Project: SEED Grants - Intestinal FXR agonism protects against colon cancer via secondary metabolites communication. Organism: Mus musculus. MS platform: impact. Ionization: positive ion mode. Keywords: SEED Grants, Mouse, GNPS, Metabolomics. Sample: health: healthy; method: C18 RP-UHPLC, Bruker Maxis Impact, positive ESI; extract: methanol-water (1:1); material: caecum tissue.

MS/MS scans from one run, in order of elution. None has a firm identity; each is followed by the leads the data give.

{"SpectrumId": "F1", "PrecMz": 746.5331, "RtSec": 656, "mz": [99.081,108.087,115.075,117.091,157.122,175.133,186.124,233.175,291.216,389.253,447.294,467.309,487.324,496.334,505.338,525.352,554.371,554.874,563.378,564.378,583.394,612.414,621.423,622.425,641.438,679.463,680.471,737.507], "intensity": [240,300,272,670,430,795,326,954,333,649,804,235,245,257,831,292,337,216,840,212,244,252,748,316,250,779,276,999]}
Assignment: Low-mass fragments fit 157.122 C9H17O2+, 117.091 C6H13O2+. Formula: undetermined. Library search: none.

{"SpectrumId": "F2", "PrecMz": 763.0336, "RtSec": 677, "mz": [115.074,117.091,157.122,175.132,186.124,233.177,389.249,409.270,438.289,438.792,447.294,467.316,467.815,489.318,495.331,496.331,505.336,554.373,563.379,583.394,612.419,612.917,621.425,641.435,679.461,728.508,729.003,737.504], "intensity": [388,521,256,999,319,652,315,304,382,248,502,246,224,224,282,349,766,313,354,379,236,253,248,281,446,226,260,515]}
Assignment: Low-mass fragments fit 157.122 C9H17O2+, 117.091 C6H13O2+. Formula: undetermined. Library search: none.

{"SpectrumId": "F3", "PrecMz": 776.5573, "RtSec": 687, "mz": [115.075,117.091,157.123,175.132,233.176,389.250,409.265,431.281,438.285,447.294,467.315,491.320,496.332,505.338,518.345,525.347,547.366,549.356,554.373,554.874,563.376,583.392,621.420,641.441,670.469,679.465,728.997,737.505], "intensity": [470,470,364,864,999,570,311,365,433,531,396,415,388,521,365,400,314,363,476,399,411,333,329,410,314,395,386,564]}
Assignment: Low-mass fragments fit 117.091 C6H13O2+, 115.075 C6H11O2+. Formula: undetermined. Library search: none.

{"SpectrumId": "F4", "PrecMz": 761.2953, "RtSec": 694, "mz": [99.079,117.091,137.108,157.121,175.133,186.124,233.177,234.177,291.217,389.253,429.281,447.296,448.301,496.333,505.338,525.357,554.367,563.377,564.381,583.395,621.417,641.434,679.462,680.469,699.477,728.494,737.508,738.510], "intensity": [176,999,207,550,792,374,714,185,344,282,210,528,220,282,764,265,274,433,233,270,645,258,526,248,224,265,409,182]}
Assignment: Low-mass fragments fit 117.091 C6H13O2+. Formula: undetermined. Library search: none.

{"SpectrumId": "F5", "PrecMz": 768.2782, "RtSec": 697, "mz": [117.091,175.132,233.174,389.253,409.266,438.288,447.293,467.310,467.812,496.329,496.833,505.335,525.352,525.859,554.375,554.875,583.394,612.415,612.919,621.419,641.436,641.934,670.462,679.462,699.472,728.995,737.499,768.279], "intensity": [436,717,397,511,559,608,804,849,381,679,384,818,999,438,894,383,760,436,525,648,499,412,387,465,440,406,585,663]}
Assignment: Low-mass fragments fit 117.091 C6H13O2+. Formula: undetermined. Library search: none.

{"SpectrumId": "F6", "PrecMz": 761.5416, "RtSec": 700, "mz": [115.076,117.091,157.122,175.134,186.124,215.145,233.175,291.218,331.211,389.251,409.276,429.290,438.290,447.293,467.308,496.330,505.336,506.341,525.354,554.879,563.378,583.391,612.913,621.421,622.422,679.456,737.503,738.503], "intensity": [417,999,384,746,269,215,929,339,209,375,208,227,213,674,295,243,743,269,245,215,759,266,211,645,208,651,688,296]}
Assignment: Low-mass fragments fit 157.122 C9H17O2+, 117.091 C6H13O2+, 115.076 C6H11O2+. Formula: undetermined. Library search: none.

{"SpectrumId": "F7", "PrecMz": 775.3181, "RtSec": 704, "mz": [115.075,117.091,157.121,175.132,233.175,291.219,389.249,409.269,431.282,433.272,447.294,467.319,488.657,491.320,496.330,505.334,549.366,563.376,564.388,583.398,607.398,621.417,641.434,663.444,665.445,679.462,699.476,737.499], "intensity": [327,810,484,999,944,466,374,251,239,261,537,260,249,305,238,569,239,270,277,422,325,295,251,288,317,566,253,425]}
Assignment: Low-mass fragments fit 117.091 C6H13O2+, 115.075 C6H11O2+. Formula: undetermined. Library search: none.

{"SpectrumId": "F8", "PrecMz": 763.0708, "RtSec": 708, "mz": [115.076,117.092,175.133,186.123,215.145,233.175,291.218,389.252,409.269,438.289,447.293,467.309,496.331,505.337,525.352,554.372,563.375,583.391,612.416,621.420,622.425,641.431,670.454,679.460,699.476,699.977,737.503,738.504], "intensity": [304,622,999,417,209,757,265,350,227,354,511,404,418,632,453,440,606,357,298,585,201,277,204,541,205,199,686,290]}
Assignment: Low-mass fragments fit 115.076 C6H11O2+. Formula: undetermined. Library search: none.

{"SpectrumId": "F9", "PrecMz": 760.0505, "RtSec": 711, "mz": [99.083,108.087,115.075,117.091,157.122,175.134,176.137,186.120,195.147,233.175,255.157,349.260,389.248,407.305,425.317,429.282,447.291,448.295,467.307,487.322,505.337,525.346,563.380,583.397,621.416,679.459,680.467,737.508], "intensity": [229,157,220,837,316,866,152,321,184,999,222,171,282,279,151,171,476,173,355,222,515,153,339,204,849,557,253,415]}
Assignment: Low-mass fragments fit 117.091 C6H13O2+, 115.075 C6H11O2+. Formula: undetermined. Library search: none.

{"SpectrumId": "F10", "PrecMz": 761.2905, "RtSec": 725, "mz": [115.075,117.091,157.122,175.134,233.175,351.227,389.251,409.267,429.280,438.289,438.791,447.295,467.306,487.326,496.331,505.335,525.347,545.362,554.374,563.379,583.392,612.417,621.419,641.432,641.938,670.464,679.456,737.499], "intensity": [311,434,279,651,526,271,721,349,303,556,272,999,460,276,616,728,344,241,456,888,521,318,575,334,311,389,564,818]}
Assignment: Low-mass fragments fit 117.091 C6H13O2+, 115.075 C6H11O2+. Formula: undetermined. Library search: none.
